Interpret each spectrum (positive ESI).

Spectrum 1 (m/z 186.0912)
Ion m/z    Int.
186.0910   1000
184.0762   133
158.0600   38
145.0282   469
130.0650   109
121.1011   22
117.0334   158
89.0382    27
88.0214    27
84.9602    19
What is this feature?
Ion formula C12H12NO+; adduct and structure open. A better scan would help confirm this. Retention 173 s.

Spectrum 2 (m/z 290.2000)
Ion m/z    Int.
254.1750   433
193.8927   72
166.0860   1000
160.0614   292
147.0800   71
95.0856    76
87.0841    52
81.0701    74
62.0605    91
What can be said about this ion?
Fragments with one fitting formula: 95.0856 C7H11+, 81.0701 C6H9+, 62.0605 C2H8NO+. No formula scored well. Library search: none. Retention 181 s.

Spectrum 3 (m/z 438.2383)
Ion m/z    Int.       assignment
438.2395   315        precursor
292.2021   582        C16H26N3O2+
275.1753   130        C16H23N2O2+
204.1016   1000       C12H14NO2+
159.8259   60
147.0439   790        C9H7O2+
84.0810    91         C5H10N+
72.0811    145        C4H10N+
52.0121    48
What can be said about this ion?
[M+H]+ of C25H31N3O4; best candidate, uncertain: Dicoumaroyl Spermidine, O=C(C=Cc1ccc(O)cc1)NCCCCNCCCNC(=O)C=Cc1ccc(O)cc1. Retention 182 s.
Ranked candidates for C25H31N3O4 [M+H]+: Dicoumaroyl Spermidine, O=C(C=Cc1ccc(O)cc1)NCCCCNCCCNC(=O)C=Cc1ccc(O)cc1 (51%); O=C1CC(c2ccc(O)cc2)NCCCN(C(=O)C=Cc2ccc(O)cc2)CCCCN1 (9%); O=C1CC(c2ccc(O)cc2)NCCCCN(C(=O)C=Cc2ccc(O)cc2)CCCN1 (in silico) (3%); none of these (37%)

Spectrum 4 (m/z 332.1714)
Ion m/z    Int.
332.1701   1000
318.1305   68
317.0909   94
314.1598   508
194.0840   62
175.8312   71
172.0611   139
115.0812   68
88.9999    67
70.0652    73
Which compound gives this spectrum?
Fragments with one fitting formula: 70.0652 C4H8N+. No formula scored well. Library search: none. Retention 175 s.

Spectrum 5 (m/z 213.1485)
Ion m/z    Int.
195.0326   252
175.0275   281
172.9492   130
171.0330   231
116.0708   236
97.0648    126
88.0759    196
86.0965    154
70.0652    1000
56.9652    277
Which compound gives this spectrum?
Fragments with one fitting formula: 97.0648 C6H9O+. No formula scored well. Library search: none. Retention 163 s.

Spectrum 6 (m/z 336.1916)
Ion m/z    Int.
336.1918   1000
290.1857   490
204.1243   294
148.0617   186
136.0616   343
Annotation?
Ion formula C17H26N3O4+; adduct and structure open. A better scan would help confirm this. Retention 174 s.

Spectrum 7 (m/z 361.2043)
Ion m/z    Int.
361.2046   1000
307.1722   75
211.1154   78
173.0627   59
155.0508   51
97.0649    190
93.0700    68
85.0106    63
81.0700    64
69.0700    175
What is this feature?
Ion formula probably C17H30NO7+. What was isolated is the M+1 isotope of that ion. Retention 170 s.

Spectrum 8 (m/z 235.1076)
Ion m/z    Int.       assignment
235.1074   1000       precursor
218.1000   62
217.0970   849        C12H13N2O2+
191.0811   668        C10H11N2O2+
189.1020   140        C11H13N2O+
173.0704   46         C10H9N2O+
161.1075   37         C10H13N2+
147.0914   183        C9H11N2+
145.0754   19
91.0541    16
What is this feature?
[M+H]+ of C12H14N2O3; best candidate, uncertain: 4-(2-hydroxyethyl)-6,7-dimethyl-1H-quinoxaline-2,3-dione, Cc1cc2[nH]c(=O)c(=O)n(CCO)c2cc1C. Retention 174 s.
Ranked candidates for C12H14N2O3 [M+H]+: 4-(2-hydroxyethyl)-6,7-dimethyl-1H-quinoxaline-2,3-dione, Cc1cc2[nH]c(=O)c(=O)n(CCO)c2cc1C (56%); none of these (44%)

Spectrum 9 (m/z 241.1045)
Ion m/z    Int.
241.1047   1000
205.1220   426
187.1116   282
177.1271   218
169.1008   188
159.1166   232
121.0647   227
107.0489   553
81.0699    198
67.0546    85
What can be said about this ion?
Ion formula probably C10H18NaO5+. This ion alone may not settle the call. Retention 178 s.

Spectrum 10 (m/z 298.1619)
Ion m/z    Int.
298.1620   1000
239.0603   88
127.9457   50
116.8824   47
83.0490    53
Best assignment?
Ion formula probably C13H25NNaO5+. This ion alone may not settle the call. Retention 164 s.

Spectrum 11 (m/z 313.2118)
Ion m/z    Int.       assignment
313.2115   1000       precursor
295.0969   52
243.0645   48
189.0740   30
188.0703   124
184.0607   53         C8H10NO4+
146.0595   52         C9H8NO+
128.0706   128        C6H10NO2+
126.0548   228        C6H8NO2+
123.0440   41         C7H7O2+
Identity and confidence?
Ion formula probably C16H29N2O4+. Retention 163 s.

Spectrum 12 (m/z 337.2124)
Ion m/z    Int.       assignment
337.2119   1000       precursor
237.1598   148        C13H21N2O2+
219.1484   360        C13H19N2O+
149.1330   45         C11H17+
126.0218   148
110.0714   52
101.0594   314        C5H9O2+
84.0805    44         C5H10N+
83.0489    63         C5H7O+
55.0546    201        C4H7+
Which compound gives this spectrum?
Ion formula probably C18H29N2O4+. A better scan would help confirm this. Retention 182 s.

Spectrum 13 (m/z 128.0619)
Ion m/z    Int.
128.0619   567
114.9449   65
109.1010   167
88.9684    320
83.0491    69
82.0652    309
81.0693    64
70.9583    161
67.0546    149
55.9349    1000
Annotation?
Reads as inorganic or metal-containing ion. A better scan would help confirm this. Retention 178 s.

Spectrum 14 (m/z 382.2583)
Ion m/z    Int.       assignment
382.2597   1000       precursor
364.2465   107        C21H34NO4+
273.2484   74
133.9575   70
112.9022   62
91.0542    96         C7H7+
84.0806    132        C5H10N+
What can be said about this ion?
Ion formula probably C21H36NO5+. Retention 162 s.
Ranked candidates for C21H35NO5 [M+H]+: COC1CC2C(CC1=O)C(O)CC1C3CC(OC)C(OC)CC3CN(C)C21 (in silico) (4%); OCC1NC(CCCCCCCCCc2ccc(O)cc2)C(O)C(O)C1O (4%); COC1CC2C(CCC3(O)C4CC(OC)C(OC)CC4CN(C)C23)CC1=O (in silico) (3%); none of these (89%)

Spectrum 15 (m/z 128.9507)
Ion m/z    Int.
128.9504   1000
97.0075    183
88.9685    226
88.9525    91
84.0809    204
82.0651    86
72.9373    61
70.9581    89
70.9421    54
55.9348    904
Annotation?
Reads as inorganic or metal-containing ion. Retention 170 s.

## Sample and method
Organism or sample type: Mus musculus
MS platform: Q Exactive
Sleep: ad libitum
Material: stool
Strain: C57BL/6N
Extract: methanol-water (1:1)
Latitude and longitude as deposited: 42.06 N, 87.67 W
Time: pre sleep deprivation
Method: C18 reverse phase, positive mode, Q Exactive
Treatment: BBS (control)
Dataset: ONR Primary - Stool
